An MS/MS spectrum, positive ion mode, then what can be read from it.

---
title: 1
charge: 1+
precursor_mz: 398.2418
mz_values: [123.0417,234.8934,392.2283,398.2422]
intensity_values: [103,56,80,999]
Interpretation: Tentative composition C21H33N3NaO3+. This ion alone may not settle the call. RT = 5.3 min

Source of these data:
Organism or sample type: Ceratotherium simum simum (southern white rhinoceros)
MS platform: Q Exactive
Study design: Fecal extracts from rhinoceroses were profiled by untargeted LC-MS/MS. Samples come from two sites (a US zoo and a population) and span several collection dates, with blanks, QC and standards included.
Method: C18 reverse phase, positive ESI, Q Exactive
Health: healthy
Extract: methanol-water (1:1)
Material: feces
Sex: male
Study: SD Zoo - Rhino fecal samples 2019
Keywords: Rhino, fecal
